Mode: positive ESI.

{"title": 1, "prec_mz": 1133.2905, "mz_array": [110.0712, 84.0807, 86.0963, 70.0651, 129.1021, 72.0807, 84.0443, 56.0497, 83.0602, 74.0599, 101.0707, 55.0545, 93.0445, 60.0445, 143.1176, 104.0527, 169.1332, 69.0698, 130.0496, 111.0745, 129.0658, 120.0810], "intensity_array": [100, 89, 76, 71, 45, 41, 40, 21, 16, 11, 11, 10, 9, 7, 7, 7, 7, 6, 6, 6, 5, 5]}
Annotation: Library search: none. Formula: undetermined. Low-mass fragments fit 110.0712 C5H8N3+, 86.0963 C5H12N+, 84.0807 C5H10N+. Commonly read as 110.0712 (histidine immonium), 86.0963 (leucine or isoleucine immonium), 84.0807 (lysine or pipecolate immonium), though other structures fit. tR 249 s.

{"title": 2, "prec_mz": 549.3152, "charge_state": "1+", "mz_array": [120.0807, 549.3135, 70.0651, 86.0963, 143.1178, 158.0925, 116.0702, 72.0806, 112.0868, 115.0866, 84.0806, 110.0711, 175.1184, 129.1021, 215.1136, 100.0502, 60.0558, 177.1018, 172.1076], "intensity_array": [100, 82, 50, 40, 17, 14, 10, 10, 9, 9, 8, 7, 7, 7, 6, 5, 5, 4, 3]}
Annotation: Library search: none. Formula: undetermined. Low-mass fragments fit 120.0807 C8H10N+, 86.0963 C5H12N+, 70.0651 C4H8N+. Commonly read as 120.0807 (phenylalanine immonium), 86.0963 (leucine or isoleucine immonium), 70.0651 (proline immonium), though other structures fit. tR 230 s.

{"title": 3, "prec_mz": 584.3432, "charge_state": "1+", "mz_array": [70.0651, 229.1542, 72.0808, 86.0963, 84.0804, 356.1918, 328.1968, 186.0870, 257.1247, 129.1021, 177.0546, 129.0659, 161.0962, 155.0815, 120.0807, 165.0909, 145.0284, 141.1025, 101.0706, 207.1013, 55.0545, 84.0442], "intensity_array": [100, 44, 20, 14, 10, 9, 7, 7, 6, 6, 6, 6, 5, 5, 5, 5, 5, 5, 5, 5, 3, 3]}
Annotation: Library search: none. Candidate ion formulas, none certain: C31H46N5O6+ (100% of fragment height). Low-mass fragments fit 86.0963 C5H12N+, 72.0808 C4H10N+, 70.0651 C4H8N+. Commonly read as 70.0651 (proline immonium), though other structures fit. tR 239 s.

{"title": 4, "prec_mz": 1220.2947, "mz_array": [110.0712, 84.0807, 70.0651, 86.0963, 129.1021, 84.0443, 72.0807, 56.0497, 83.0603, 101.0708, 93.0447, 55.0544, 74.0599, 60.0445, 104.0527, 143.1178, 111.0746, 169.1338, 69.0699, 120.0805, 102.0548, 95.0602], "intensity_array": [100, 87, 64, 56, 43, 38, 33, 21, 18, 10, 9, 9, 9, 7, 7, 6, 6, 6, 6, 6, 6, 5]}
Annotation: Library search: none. Formula: undetermined. Low-mass fragments fit 110.0712 C5H8N3+, 84.0807 C5H10N+, 70.0651 C4H8N+. Commonly read as 110.0712 (histidine immonium), 84.0807 (lysine or pipecolate immonium), 70.0651 (proline immonium), though other structures fit. tR 250 s.

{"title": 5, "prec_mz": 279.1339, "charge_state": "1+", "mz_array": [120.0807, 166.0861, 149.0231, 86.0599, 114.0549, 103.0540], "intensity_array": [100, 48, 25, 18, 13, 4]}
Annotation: Likely 2-(2-acetamidopropanoylamino)-3-phenylpropanoic acid, CC(=O)NC(C)C(=O)NC(Cc1ccccc1)C(=O)O or a close isomer (C14H18N2O4, [M+H]+). Class: Carboxylic acids and derivatives. tR 249 s.
Candidates for C14H18N2O4 [M+H]+, with the chance of each: 0.74 2-(2-acetamidopropanoylamino)-3-phenylpropanoic acid, CC(=O)NC(C)C(=O)NC(Cc1ccccc1)C(=O)O | 0.26 other

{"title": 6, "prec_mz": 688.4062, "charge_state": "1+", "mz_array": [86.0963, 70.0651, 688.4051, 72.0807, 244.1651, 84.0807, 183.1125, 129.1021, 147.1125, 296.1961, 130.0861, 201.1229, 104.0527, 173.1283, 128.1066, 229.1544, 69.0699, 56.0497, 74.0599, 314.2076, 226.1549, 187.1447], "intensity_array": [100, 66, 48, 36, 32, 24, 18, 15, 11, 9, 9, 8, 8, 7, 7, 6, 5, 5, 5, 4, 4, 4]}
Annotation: Best ion formula, uncertain: C31H58N7O8S+. tR 219 s.
Candidates for C31H57N7O8S [M+H]+, with the chance of each: 0.21 CCC(C)C(NC(=O)C(NC(=O)C(N)C(C)C)C(C)O)C(=O)NC(CCSC)C(=O)N1CCCC1C(=O)NC(CCCCN)C(=O)O | 0.79 other

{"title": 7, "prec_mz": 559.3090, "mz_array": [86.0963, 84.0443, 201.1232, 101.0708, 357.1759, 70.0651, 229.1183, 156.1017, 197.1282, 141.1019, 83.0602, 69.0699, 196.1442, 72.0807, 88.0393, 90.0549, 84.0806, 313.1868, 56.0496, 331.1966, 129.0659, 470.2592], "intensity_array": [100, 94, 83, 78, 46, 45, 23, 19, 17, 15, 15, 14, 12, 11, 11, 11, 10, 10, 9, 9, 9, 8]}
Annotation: Likely formula C24H42N6O9 ([M+H]+, ion C24H43N6O9+). tR 239 s.
Candidates for C24H42N6O9 [M+H]+, with the chance of each: 0.10 CC(C)CC(NC(=O)C(N)CC(=O)O)C(=O)NC(CCC(N)=O)C(=O)NC(CC(C)C)C(=O)NC(C)C(=O)O (in silico) | 0.90 other

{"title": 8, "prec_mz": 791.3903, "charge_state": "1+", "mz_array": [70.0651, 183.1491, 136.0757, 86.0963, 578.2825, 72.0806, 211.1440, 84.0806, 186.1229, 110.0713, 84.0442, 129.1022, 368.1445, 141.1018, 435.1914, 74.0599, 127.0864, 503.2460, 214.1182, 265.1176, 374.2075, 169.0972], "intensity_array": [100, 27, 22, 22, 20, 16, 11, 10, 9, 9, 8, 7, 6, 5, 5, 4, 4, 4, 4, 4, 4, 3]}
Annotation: Likely formula C36H54N8O12 ([M+H]+, ion C36H55N8O12+). tR 234 s.

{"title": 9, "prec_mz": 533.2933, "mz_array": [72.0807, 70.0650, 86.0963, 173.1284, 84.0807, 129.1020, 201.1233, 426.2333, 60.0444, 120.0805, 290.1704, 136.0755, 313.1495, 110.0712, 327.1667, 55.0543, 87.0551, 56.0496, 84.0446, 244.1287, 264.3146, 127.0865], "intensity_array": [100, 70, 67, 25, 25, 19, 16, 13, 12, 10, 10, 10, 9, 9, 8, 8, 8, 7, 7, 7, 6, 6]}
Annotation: Best ion formula, uncertain: C22H41N6O9+. tR 226 s.

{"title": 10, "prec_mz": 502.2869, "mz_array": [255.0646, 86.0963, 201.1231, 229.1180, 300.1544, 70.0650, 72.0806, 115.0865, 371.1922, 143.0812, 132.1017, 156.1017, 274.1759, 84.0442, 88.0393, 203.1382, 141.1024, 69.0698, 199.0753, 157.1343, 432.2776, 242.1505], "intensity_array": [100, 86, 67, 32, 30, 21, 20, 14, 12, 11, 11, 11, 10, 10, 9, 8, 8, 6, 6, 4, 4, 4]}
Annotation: Likely formula C22H39N5O8 ([M+H]+, ion C22H40N5O8+). tR 250 s.

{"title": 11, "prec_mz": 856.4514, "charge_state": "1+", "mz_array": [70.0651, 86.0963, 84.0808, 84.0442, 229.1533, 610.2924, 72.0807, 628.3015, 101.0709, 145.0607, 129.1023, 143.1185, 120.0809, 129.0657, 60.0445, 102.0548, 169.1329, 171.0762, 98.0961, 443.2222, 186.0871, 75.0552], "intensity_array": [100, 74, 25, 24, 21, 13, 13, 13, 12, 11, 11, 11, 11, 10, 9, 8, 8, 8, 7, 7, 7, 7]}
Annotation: Likely formula C36H61N11O13 ([M+H]+, ion C36H62N11O13+). tR 238 s.

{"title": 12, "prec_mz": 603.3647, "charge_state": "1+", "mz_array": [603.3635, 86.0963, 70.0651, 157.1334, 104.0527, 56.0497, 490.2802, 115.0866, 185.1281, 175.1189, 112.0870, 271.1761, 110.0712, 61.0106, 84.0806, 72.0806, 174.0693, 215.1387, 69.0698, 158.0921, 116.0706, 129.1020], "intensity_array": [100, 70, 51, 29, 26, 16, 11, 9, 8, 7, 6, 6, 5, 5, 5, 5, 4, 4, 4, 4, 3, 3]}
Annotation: Likely formula C26H50N8O6S ([M+H]+, ion C26H51N8O6S+). tR 239 s.

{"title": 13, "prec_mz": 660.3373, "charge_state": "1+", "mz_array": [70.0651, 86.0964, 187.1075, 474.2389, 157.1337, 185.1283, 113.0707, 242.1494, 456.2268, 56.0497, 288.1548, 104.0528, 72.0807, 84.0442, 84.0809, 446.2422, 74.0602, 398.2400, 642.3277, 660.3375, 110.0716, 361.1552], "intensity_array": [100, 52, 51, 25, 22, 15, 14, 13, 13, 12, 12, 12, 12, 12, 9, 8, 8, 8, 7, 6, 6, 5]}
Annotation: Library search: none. Candidate ion formulas, none certain: C36H46N5O7+ (96% of fragment height). Low-mass fragments fit 157.1337 C8H17N2O+, 86.0964 C5H12N+, 70.0651 C4H8N+. Commonly read as 86.0964 (leucine or isoleucine immonium), 70.0651 (proline immonium), though other structures fit. tR 233 s.

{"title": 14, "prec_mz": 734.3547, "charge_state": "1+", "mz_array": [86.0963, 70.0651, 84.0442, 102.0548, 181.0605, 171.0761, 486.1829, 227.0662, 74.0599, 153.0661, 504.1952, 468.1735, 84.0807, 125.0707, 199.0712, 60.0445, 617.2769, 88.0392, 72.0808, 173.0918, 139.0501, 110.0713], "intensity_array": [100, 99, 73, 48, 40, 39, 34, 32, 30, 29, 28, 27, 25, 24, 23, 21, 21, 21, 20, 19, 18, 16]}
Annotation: Likely formula C30H51N7O14 ([M+H]+, ion C30H52N7O14+). Class: Polypeptides. tR 232 s.

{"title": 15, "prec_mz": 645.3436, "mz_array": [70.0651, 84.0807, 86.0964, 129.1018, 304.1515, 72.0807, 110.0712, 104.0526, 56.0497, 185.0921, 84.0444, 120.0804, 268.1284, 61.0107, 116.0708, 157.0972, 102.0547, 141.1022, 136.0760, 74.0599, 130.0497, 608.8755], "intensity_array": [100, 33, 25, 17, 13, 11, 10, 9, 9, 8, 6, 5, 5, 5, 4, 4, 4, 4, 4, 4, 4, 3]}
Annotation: Best ion formula, uncertain: C28H49N6O11+. A better scan would help confirm this. tR 231 s.

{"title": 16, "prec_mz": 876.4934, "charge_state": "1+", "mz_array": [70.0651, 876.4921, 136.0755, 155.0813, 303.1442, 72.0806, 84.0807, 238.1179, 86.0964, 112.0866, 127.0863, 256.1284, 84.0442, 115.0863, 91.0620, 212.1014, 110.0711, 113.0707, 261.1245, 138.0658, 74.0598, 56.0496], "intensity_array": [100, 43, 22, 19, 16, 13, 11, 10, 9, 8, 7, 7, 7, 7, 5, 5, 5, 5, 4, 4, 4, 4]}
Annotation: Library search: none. Formula: undetermined. Low-mass fragments fit 155.0813 C7H11N2O2+, 136.0755 C8H10NO+, 70.0651 C4H8N+. Commonly read as 136.0755 (tyrosine immonium), 70.0651 (proline immonium), though other structures fit. tR 233 s.

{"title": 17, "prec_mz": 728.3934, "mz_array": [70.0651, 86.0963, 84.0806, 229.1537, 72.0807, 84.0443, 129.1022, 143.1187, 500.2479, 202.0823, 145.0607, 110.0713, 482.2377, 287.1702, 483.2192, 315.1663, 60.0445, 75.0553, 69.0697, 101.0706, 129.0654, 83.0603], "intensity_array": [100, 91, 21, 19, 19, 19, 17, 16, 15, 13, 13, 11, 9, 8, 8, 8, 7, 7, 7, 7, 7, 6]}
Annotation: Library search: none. Formula: undetermined. Low-mass fragments fit 86.0963 C5H12N+, 84.0806 C5H10N+, 70.0651 C4H8N+. Commonly read as 86.0963 (leucine or isoleucine immonium), 84.0806 (lysine or pipecolate immonium), 70.0651 (proline immonium), though other structures fit. tR 237 s.

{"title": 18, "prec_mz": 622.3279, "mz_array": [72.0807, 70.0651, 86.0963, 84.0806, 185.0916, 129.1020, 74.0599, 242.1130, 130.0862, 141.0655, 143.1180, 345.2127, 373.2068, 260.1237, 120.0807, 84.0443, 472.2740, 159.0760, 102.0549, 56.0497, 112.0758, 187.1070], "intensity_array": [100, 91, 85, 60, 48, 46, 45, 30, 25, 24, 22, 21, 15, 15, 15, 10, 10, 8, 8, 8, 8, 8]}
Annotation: Best ion formula, uncertain: C26H49N6O9S+. What was isolated is the M+1 isotope of that ion. tR 246 s.

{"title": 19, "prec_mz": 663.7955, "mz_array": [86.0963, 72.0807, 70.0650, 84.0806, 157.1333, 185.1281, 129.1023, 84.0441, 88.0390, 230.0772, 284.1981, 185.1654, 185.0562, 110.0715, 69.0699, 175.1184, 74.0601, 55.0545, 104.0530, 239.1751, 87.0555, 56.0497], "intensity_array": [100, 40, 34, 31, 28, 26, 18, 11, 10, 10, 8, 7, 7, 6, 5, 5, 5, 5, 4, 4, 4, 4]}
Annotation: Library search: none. Formula: undetermined. Low-mass fragments fit 86.0963 C5H12N+, 72.0807 C4H10N+, 70.0650 C4H8N+. Commonly read as 86.0963 (leucine or isoleucine immonium), 70.0650 (proline immonium), though other structures fit. tR 220 s.

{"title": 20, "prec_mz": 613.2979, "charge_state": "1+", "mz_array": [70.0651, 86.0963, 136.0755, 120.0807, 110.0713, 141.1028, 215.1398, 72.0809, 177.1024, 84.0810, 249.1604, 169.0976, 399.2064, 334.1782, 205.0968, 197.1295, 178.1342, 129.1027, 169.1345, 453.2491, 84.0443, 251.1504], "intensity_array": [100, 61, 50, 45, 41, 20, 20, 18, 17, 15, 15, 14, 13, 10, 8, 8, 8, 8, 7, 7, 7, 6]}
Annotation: Best ion formula, uncertain: C30H41N6O8+. Another ion of the same compound would help confirm this. tR 251 s.

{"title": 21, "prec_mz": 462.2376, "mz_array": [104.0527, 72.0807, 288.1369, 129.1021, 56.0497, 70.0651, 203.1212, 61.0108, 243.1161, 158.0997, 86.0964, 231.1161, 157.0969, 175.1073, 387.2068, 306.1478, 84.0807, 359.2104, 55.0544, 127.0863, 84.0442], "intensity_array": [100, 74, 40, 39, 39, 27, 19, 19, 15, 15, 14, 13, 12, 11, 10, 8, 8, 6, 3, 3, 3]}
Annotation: Best ion formula, uncertain: C19H36N5O6S+. tR 218 s.

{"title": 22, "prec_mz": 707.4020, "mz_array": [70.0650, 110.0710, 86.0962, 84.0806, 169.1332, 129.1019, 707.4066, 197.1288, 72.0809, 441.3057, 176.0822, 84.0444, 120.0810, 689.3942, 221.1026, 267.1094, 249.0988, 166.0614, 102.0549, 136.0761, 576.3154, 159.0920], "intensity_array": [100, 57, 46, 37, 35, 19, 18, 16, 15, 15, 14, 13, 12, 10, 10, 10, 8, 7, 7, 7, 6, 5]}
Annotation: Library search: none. Formula: undetermined. Low-mass fragments fit 110.0710 C5H8N3+, 86.0962 C5H12N+, 70.0650 C4H8N+. Commonly read as 110.0710 (histidine immonium), 86.0962 (leucine or isoleucine immonium), 70.0650 (proline immonium), though other structures fit. tR 245 s.

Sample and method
Organism: Mus musculus
Instrument: Q Exactive
Preparation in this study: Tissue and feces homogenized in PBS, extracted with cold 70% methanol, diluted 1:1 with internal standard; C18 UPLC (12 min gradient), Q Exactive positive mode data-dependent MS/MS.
Genotype: Baat knockout
Material: jejunum
Extract: 70% methanol
Project: BAAT knockout mouse metabolome
